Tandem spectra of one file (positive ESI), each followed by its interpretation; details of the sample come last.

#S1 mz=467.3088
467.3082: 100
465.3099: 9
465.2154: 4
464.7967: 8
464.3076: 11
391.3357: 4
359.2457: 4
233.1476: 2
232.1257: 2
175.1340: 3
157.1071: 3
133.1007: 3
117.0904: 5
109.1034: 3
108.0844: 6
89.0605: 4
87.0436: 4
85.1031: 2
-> By mass alone: 133.1007 C10H13+, 87.0436 C4H7O2+. No formula scored well. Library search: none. RT = 371 s

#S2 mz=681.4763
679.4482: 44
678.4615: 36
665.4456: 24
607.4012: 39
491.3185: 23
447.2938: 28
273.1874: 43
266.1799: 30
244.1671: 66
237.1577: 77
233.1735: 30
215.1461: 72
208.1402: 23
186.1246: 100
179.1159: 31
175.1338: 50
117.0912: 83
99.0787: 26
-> By mass alone: 117.0912 C6H13O2+. No formula scored well. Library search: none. RT = 456 s

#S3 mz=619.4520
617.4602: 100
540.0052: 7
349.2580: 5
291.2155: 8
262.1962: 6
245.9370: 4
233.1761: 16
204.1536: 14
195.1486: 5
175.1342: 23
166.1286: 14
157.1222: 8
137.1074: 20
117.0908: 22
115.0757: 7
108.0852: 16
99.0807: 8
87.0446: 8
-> By mass alone: 157.1222 C9H17O2+, 137.1074 C8H13N2+, 117.0908 C6H13O2+, 115.0757 C6H11O2+, 99.0807 C6H11O+, 87.0446 C4H7O2+. No formula scored well. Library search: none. RT = 449 s

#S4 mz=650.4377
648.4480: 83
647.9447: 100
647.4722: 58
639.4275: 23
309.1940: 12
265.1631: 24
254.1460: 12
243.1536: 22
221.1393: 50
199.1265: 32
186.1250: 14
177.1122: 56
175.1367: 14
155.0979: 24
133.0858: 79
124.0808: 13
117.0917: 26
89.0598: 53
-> Ion formula probably C33H65NO9P+. A better scan would help confirm this. RT = 442 s

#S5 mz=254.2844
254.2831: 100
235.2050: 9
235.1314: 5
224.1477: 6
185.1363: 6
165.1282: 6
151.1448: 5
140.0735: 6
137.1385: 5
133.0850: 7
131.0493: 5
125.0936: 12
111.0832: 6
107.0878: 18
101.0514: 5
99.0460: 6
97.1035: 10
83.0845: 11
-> No formula scored well. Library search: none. RT = 321 s

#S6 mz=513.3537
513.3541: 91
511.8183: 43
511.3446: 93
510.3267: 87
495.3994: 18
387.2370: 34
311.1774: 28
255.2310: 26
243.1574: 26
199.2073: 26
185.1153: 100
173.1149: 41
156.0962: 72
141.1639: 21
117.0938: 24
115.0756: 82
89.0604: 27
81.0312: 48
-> Ion formula probably C30H50NaO5+. A better scan would help confirm this. RT = 407 s

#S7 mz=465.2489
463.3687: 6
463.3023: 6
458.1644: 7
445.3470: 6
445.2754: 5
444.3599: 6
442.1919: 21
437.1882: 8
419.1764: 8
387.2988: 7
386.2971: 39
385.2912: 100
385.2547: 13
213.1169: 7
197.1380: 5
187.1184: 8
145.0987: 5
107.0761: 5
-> [M+Na]+ of C20H42O8S; a weak lead is CCCCCCCCCCCCOCCOCCOCCOCCOS(=O)(=O)O or something close to it. A better scan would help confirm this. (p = 0.60). RT = 330 s.
Candidates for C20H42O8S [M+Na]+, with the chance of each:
  CCCCCCCCCCCCOCCOCCOCCOCCOS(=O)(=O)O, p=0.60
  other, p=0.40
Peak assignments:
  385.2912 = C20H42NaO5+ loss of SO3
  385.2547 = C19H38NaO6+ loss of CH4O2S

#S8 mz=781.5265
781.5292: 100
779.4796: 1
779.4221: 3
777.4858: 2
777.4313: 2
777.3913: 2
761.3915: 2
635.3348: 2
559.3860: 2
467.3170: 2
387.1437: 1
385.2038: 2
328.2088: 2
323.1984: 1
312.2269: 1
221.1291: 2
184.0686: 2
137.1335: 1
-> Ion formula probably C38H78NaO14+. This ion alone may not settle the call. RT = 323 s

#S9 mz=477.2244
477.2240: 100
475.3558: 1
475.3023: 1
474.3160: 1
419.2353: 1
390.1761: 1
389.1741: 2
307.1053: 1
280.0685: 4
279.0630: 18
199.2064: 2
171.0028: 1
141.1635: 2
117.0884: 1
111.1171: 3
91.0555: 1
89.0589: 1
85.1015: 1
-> By mass alone: 141.1635 C10H21+, 111.1171 C8H15+, 89.0589 C4H9O2+, 85.1015 C6H13+. No formula scored well. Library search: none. RT = 419 s

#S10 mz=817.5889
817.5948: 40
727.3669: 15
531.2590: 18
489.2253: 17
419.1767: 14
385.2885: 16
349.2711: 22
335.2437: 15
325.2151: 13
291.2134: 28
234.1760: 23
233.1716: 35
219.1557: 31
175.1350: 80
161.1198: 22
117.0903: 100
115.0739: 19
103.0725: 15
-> C41H85O15+; most likely C41H84O15 as [M+H]+. No structure assigned. RT = 339 s

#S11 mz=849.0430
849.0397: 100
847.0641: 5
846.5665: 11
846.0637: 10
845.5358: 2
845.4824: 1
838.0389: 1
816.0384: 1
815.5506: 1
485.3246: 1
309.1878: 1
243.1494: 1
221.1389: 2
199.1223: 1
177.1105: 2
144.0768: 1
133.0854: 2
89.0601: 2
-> By mass alone: 89.0601 C4H9O2+. No formula scored well. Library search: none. RT = 435 s

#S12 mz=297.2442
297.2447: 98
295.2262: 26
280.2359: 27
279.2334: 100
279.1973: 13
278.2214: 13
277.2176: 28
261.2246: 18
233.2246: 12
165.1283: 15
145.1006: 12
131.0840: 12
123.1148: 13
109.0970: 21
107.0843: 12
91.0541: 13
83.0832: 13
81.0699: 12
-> Mass differences fit H2O to 279.2334. By mass alone: 91.0541 C7H7+, 81.0699 C6H9+. No formula scored well. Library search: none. RT = 303 s

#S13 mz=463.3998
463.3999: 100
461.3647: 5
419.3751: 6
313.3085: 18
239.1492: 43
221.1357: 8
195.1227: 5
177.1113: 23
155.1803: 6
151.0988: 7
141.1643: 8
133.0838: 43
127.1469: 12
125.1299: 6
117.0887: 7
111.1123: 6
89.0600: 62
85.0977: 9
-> C26H55O6+; most likely C26H54O6 as [M+H]+. No structure assigned. A better scan would help confirm this. (p = 0.76). RT = 466 s.
Candidates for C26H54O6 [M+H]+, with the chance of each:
  2-[2-[2-[2-(2-hexadecoxyethoxy)ethoxy]ethoxy]ethoxy]ethanol, CCCCCCCCCCCCCCCCOCCOCCOCCOCCOCCO, p=0.28
  CCCCCCCCCCOCCOCCOCCOCCOCCOCCCCCC, p=0.03
  other, p=0.69
Peak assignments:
  463.3999 = C26H55O6+ (precursor)
  313.3085 = C20H41O2+
  239.1492 = C10H23O6+
  195.1227 = C8H19O5+
  141.1643 = C10H21+

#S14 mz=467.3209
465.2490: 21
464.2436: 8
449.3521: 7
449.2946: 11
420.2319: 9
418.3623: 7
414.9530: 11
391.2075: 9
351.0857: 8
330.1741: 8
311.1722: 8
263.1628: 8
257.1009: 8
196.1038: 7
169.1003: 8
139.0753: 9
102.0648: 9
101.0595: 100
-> Ion formula probably C23H47O9+. A better scan would help confirm this. (p = 0.82). RT = 279 s.
Peak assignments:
  169.1003 = C13H13+
  139.0753 = C8H11O2+
  101.0595 = C5H9O2+

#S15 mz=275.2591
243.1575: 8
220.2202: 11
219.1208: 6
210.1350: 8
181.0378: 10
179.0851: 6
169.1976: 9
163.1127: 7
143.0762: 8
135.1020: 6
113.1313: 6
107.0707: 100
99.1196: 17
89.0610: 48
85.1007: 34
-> Ion formula probably C16H35O3+. A better scan would help confirm this. (p = 0.67). RT = 391 s.
Candidates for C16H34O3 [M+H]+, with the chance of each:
  2-(2-dodecoxyethoxy)ethanol, CCCCCCCCCCCCOCCOCCO, p=0.21
  other, p=0.79
Peak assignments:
  135.1020 = C6H15O3+
  113.1313 = C8H17+
  107.0707 = C4H11O3+
  85.1007 = C6H13+

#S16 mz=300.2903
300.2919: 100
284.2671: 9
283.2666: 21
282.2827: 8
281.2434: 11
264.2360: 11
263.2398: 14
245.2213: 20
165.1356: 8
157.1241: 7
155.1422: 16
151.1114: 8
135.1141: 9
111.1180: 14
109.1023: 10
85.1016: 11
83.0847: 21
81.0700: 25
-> By mass alone: 85.1016 C6H13+, 83.0847 C6H11+, 81.0700 C6H9+. No formula scored well. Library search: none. RT = 395 s

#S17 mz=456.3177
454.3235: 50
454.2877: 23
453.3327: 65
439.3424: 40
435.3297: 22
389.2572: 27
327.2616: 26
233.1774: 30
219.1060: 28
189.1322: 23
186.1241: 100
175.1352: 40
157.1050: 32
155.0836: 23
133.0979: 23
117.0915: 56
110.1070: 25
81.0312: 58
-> Ion formula probably C21H46NO9+. A better scan would help confirm this. RT = 370 s

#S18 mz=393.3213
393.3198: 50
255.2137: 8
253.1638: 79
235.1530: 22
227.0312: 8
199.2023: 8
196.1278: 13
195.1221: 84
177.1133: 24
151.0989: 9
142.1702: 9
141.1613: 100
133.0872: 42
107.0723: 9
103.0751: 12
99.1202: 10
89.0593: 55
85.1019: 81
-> By mass alone: 103.0751 C5H11O2+, 89.0593 C4H9O2+. No formula scored well. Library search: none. RT = 366 s

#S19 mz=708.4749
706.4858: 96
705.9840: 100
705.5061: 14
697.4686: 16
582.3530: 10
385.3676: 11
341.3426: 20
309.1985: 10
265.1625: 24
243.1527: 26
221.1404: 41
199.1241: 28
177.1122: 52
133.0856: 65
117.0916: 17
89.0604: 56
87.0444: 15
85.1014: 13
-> Ion formula probably C32H70NO15+. RT = 474 s

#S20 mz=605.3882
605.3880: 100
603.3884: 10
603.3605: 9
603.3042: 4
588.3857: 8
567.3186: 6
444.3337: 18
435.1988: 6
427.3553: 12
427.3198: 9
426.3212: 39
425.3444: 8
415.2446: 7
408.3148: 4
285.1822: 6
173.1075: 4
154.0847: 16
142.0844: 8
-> Ion formula probably C29H58NaO11+. This ion alone may not settle the call. RT = 317 s

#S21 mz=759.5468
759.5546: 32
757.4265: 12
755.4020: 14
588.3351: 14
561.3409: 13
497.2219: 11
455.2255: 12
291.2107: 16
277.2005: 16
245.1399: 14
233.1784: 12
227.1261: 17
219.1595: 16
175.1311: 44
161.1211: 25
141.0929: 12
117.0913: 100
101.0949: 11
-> Ion formula probably C38H79O14+. A better scan would help confirm this. RT = 323 s

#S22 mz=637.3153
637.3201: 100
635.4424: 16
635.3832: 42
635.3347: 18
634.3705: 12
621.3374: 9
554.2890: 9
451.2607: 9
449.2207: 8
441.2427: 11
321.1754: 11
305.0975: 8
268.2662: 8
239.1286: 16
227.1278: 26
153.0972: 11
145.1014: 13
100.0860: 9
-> By mass alone: 145.1014 C11H13+, 100.0860 C4H10N3+. No formula scored well. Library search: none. RT = 310 s

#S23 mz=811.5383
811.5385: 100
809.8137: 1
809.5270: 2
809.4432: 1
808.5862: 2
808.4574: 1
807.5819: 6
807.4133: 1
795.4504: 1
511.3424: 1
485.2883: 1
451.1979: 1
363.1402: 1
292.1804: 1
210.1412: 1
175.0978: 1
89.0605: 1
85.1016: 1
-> By mass alone: 85.1016 C6H13+. No formula scored well. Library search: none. RT = 360 s

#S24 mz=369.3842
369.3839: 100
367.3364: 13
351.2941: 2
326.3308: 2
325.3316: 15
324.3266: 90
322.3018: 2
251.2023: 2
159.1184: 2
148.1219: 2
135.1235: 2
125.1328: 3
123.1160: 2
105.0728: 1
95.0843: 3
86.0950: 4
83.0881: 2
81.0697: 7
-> Likely Stearamidopropyl dimethylamine, CCCCCCCCCCCCCCCCCC(=O)NCCCN(C)C or a close isomer (C23H48N2O, [M+H]+). Likely class: Fatty Acyls. A better scan would help confirm this. (p = 0.76). RT = 391 s.
Candidates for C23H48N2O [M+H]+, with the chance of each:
  Stearamidopropyl dimethylamine, CCCCCCCCCCCCCCCCCC(=O)NCCCN(C)C, p=0.76
  other, p=0.24
Peak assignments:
  369.3839 = C23H49N2O+ (precursor)
  324.3266 = C21H42NO+ loss of C2H7N
  81.0697 = C6H9+

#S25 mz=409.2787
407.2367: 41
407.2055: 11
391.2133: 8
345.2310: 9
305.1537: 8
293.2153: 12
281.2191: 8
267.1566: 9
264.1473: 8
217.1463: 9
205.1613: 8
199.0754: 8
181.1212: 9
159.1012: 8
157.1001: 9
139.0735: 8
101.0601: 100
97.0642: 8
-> By mass alone: 159.1012 C8H15O3+, 101.0601 C5H9O2+. No formula scored well. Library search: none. RT = 256 s
